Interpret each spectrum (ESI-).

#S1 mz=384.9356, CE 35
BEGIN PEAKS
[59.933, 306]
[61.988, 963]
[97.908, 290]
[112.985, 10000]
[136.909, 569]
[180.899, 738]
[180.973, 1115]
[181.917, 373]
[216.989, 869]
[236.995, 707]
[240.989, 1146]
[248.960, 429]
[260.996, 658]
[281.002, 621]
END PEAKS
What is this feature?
Probably not a sample metabolite as such: salt cluster ion, C6O6F9Na2-. Estimated probability 0.96. RT 511 s.

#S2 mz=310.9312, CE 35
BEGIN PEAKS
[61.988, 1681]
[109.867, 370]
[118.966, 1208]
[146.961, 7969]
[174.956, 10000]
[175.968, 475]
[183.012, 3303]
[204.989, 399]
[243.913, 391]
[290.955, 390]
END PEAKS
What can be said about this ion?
Likely inorganic or metal-containing ion. Estimated probability 0.80. The spectrum may be mixed. RT 511 s.

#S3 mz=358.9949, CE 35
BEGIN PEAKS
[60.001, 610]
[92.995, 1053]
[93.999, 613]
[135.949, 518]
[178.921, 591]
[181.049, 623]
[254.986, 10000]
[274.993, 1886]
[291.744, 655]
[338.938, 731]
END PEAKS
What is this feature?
Candidate ion formulas, none certain: C15H7ClF3O5- (score 0.22, explains 64%). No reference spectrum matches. RT 511 s.

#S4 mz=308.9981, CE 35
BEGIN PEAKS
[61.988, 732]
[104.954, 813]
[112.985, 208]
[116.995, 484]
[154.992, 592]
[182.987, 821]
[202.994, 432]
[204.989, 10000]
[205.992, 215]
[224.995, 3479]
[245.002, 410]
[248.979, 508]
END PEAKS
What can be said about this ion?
Ion C7H5F7NaO4-, likely [M-H+HCOONa]- of C6H5F7O2; structure open. Another ion of the same compound would help confirm this. Estimated probability 0.73. RT 512 s.
Fragment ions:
  182.987 C6F5O-
  224.995 C6H3F5NaO2- (CH2F2O2 lost)
  245.002 C6H4F6NaO2- (CHFO2 lost)
  248.979 C7F7O2- (H5NaO2 lost)

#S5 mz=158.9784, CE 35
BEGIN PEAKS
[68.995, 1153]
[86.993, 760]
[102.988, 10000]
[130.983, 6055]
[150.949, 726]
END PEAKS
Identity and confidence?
Probably not a sample metabolite as such: magnesium adduct ion, MgC3H3O6-. Estimated probability 0.86. RT 512 s.

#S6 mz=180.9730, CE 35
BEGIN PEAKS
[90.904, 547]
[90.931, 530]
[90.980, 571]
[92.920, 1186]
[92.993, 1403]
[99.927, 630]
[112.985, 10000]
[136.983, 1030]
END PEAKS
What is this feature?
Likely Trifluoroacetic acid, O=C(O)C(F)(F)F (C2HF3O2, [M-H+HCOONa]-). Another ion of the same compound would help confirm this. Estimated probability 0.72. RT 512 s.
Fragment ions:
  112.985 C2F3O2- (CHNaO2 lost)
  136.983 C2HF3NaO2- (CO2 lost)

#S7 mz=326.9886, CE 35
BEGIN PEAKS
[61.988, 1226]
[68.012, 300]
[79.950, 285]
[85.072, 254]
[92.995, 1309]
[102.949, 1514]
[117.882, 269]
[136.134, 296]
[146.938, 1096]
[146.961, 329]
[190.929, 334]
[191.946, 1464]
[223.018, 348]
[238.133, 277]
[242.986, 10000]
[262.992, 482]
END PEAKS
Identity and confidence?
Likely inorganic or metal-containing ion. Estimated probability 0.80. RT 512 s.

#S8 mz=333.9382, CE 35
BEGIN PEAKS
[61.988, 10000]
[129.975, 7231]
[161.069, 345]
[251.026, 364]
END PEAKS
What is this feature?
Probably not a sample metabolite as such: salt cluster ion, C4NO7F6Na2-. A better scan would help confirm this. Estimated probability 0.95. RT 513 s.

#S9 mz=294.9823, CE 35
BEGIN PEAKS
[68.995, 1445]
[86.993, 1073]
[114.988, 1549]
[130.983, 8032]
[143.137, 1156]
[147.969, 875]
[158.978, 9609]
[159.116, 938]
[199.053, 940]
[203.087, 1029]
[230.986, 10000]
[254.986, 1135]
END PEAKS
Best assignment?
Likely inorganic or metal-containing ion. Estimated probability 0.80. The spectrum may be mixed. RT 513 s.

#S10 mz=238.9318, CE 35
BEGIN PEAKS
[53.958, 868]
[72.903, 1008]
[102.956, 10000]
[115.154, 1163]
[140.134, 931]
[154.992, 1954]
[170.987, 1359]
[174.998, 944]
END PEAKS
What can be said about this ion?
Probably not a sample metabolite as such: salt cluster ion, C3H3O6ClNa3-. A better scan would help confirm this. Estimated probability 0.93. RT 513 s.

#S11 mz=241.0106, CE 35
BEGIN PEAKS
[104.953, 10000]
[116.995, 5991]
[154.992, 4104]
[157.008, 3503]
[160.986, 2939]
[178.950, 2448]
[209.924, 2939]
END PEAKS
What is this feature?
Ion formula probably C6H4F7O2-. A better scan would help confirm this. Much of the strong signal is not assigned to this ion. RT 513 s.

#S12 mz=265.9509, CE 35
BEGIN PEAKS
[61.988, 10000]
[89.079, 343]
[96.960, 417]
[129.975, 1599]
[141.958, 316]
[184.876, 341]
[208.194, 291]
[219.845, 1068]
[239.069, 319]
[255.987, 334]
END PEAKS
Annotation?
Probably not a sample metabolite as such: salt cluster ion, C3H3NO9Na3-. Estimated probability 0.97. RT 513 s.

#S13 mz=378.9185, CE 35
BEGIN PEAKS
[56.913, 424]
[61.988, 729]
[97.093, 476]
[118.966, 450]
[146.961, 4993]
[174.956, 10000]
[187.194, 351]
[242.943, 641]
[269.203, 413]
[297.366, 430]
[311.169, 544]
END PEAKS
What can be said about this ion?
Likely inorganic or metal-containing ion. Estimated probability 0.80. RT 513 s.

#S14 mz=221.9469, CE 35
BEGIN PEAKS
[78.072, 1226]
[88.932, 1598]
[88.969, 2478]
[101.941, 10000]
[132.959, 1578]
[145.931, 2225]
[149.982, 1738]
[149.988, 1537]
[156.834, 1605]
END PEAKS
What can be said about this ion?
Likely inorganic or metal-containing ion. Estimated probability 0.80. RT 513 s.

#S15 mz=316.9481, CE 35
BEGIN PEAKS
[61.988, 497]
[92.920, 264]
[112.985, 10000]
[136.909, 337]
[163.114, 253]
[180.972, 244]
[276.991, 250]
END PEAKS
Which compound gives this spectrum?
Likely inorganic or metal-containing ion. Estimated probability 0.80. RT 514 s.

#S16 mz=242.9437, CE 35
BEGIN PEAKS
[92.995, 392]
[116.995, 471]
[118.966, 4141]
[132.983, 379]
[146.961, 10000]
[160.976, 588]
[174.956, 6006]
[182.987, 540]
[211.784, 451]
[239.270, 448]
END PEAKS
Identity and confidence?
Likely inorganic or metal-containing ion. A better scan would help confirm this. Estimated probability 0.78. RT 514 s.

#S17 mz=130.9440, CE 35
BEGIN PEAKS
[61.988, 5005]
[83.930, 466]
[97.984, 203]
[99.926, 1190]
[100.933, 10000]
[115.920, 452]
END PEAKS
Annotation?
Likely inorganic or metal-containing ion. Estimated probability 0.80. RT 514 s.

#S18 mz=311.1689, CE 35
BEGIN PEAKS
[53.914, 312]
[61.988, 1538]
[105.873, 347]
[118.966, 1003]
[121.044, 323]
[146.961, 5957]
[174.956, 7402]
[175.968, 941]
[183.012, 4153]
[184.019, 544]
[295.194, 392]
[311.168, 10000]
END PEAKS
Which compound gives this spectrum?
Ion formula probably C17H27O3S-. The call may need more than this one scan. Much of the strong signal is not assigned to this ion. The spectrum may be mixed. RT 515 s.

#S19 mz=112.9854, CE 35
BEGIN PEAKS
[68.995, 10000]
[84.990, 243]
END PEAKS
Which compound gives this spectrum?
Likely Trifluoroacetic acid, O=C(O)C(F)(F)F (C2HF3O2, [M-H]-). Estimated probability 0.81. RT 515 s.
Fragment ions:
  68.995 CF3- (CO2 lost)
Chance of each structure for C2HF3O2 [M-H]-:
  Trifluoroacetic acid, O=C(O)C(F)(F)F, p=0.81
  not listed, p=0.19

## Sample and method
Sample origin: Vibrio cholerae
Instrument: Thermo Fusion Orbitrap
Study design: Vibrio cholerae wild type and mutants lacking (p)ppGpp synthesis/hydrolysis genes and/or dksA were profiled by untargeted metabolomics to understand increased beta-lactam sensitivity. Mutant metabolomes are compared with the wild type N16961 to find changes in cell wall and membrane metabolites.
Sample: method: rp neg; material: bacterial cells; strain: N16961 background; factor: mutanat; sample source: Bacterial origin
Title: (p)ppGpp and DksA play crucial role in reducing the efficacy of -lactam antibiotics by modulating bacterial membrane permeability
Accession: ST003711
